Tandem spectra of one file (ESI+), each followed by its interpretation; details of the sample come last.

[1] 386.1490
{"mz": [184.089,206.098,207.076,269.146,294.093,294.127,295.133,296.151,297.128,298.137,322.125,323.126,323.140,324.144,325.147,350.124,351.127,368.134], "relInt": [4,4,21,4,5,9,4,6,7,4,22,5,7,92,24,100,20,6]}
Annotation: No formula scored well. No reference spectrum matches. Retention time: 10.3 min.

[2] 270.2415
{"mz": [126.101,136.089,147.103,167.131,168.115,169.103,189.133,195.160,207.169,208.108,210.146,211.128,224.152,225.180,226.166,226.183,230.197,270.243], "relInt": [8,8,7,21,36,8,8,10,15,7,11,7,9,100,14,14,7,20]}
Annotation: Ion formula probably C16H32NO2+. A better scan would help confirm this. Some main peaks are unassigned, so the spectrum may be mixed. Retention time: 12.4 min.

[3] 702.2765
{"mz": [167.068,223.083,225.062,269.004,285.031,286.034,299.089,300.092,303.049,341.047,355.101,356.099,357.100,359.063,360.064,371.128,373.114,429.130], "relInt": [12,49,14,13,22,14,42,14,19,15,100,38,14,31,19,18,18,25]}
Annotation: Likely siloxane background ion. A better scan would help confirm this. Retention time: 12.8 min.

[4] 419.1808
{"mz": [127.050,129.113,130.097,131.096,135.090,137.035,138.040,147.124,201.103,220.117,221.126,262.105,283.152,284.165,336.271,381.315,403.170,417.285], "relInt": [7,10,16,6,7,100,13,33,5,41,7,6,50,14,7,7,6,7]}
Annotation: Low-mass fragments fit 147.124 C5H15N4O+. Formula candidates: C21H27N2O7+ (score 0.14, explains 80%). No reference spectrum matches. Retention time: 18.9 min.

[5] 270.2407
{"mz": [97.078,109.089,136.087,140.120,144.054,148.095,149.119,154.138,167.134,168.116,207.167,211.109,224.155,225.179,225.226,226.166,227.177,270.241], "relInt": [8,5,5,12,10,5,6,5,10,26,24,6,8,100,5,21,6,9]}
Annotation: Ion formula probably C16H32NO2+. A better scan would help confirm this. Some main peaks are unassigned, so the spectrum may be mixed. Retention time: 12.4 min.

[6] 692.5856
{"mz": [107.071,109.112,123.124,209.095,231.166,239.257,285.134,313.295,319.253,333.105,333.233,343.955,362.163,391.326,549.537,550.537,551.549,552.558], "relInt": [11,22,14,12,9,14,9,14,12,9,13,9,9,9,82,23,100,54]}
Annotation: Formula candidates: C42H78NO6+ (score 0.34, explains 68%). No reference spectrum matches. Retention time: 11.5 min.

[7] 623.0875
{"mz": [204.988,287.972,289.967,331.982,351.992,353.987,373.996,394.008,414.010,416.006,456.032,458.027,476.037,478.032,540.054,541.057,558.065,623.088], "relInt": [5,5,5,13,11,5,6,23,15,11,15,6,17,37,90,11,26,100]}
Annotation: Formula candidates: C18H29N2O18P2+ (score 0.16, explains 100%). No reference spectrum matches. Retention time: 14.4 min.

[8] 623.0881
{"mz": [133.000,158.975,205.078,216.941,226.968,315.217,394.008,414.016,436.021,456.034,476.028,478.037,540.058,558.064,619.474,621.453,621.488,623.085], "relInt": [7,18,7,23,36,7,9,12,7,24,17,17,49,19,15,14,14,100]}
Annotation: Formula candidates: C18H29N2O18P2+ (score 0.13, explains 78%). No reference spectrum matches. Retention time: 14.0 min.

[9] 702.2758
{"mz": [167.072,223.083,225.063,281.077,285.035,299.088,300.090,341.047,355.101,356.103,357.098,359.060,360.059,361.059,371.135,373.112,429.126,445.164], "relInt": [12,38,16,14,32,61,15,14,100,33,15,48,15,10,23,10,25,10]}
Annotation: Likely siloxane background ion. A better scan would help confirm this. Retention time: 12.9 min.

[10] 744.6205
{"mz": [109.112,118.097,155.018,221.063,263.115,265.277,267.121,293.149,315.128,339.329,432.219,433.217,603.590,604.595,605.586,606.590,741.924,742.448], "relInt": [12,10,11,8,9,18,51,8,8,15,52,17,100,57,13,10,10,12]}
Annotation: Low-mass fragments fit 118.097 C4H12N3O+. No formula scored well. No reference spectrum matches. Retention time: 10.7 min.

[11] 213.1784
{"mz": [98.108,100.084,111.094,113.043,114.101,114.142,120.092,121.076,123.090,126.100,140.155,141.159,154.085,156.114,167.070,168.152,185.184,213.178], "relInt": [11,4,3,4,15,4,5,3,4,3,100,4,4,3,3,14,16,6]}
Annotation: Precursor loses CO to 185.184. Low-mass fragments fit 114.101 C5H12N3+. No formula scored well. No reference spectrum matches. Retention time: 9.4 min.

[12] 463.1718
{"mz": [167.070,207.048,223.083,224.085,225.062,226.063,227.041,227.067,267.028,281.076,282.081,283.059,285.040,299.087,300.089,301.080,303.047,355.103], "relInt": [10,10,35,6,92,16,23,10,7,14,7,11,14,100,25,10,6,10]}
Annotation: Likely metal adduct ion. Retention time: 11.6 min.

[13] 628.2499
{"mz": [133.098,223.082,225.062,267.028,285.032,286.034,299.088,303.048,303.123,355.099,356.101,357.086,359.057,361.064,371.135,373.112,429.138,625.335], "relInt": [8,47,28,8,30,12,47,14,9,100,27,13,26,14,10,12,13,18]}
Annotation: Likely siloxane background ion. A better scan would help confirm this. Retention time: 12.3 min.

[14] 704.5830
{"mz": [188.078,193.016,234.184,237.090,298.178,305.134,313.158,325.302,330.236,335.245,345.225,379.075,433.088,470.437,563.556,564.559,565.554,664.334], "relInt": [8,7,7,8,8,8,7,8,7,8,8,8,8,7,100,56,13,7], "ion": ["","","C15H24NO+","C16H13O2+","","","","","","","","","","C32H56NO+","C41H71+","","C37H73O3+",""]}
Annotation: Ion formula probably C43H78NO6+. Retention time: 18.7 min.

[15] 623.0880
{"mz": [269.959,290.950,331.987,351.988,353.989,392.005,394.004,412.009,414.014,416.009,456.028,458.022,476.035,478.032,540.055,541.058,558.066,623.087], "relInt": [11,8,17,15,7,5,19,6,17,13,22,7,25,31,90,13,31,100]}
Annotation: Formula candidates: C18H29N2O18P2+ (score 0.12, explains 100%). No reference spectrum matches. Retention time: 12.1 min.

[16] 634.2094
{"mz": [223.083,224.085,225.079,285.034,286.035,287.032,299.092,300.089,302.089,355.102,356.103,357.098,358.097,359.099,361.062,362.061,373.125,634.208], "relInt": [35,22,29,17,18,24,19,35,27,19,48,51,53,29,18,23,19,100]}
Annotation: Formula candidates: C37H32NO9+ (score 0.09, explains 100%). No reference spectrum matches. Retention time: 12.4 min.

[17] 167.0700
{"mz": [96.074,104.989,105.083,115.010,117.007,117.945,120.094,132.039,133.024,134.009,134.033,134.094,140.045,149.058,151.038,155.029,167.069], "relInt": [10,8,11,18,10,9,9,6,45,9,9,7,11,6,100,9,15], "ion": ["","","","","","","","","","","","","","C9H9O2+ (loss of H2O)","C8H7O3+ (loss of CH4)","","precursor"]}
Annotation: Ion formula probably C9H11O3+. Retention time: 9.5 min.

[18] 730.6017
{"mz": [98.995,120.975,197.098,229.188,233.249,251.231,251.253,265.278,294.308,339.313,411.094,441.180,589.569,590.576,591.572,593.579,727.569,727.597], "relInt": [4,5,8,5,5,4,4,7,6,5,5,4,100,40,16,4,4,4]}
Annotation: Formula candidates: C45H80NO6+ (score 0.28, explains 63%). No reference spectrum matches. Retention time: 19.1 min.

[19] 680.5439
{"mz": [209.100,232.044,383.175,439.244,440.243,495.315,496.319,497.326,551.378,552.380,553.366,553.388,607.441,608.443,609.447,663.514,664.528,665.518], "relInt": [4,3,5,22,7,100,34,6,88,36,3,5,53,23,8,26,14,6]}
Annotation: Precursor loses NH3 to 663.514. Formula candidates: C47H70NO2+ (score 0.30, explains 79%); C35H74N3O9+ (score 0.29, explains 80%). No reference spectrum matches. Retention time: 13.5 min.

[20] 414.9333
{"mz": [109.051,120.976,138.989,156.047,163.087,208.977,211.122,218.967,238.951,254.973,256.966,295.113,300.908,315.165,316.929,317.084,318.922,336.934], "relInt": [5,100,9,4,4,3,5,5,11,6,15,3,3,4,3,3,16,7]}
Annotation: Likely inorganic or metal-containing ion. Retention time: 4.9 min.

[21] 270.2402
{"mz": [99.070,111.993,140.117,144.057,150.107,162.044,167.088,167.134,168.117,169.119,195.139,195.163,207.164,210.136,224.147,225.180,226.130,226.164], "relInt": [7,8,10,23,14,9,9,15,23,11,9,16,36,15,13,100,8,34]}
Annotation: Ion formula probably C16H32NO2+. A better scan would help confirm this. Some main peaks are unassigned, so the spectrum may be mixed. Retention time: 12.5 min.

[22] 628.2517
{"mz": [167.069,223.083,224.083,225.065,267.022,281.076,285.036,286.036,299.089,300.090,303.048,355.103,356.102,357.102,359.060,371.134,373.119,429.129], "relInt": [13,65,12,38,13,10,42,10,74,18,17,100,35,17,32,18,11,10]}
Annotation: Likely siloxane background ion. A better scan would help confirm this. Retention time: 12.4 min.

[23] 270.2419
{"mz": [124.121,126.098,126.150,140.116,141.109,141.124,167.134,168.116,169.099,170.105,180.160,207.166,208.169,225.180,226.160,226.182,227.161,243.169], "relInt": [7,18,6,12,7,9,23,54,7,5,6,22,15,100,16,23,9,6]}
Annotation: Ion formula probably C16H32NO2+. A better scan would help confirm this. Some main peaks are unassigned, so the spectrum may be mixed. Retention time: 13.5 min.

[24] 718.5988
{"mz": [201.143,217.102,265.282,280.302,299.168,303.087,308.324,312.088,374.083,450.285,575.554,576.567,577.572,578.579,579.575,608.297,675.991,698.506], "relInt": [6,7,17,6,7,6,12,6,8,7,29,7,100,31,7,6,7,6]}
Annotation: Formula candidates: C44H80NO6+ (score 0.31, explains 66%). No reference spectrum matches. Retention time: 18.6 min.

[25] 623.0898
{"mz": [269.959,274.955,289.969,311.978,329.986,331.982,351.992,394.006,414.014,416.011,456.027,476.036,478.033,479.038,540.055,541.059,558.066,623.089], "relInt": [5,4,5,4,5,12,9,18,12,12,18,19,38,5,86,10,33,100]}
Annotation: Formula candidates: C18H29N2O18P2+ (score 0.10, explains 100%). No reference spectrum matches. Retention time: 15.5 min.

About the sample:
Study organism: Colostethus panamansis
Instrument: maXis
Extract: ethyl acetate
Medium: R2A broth
Setting: dorsal skin
Study: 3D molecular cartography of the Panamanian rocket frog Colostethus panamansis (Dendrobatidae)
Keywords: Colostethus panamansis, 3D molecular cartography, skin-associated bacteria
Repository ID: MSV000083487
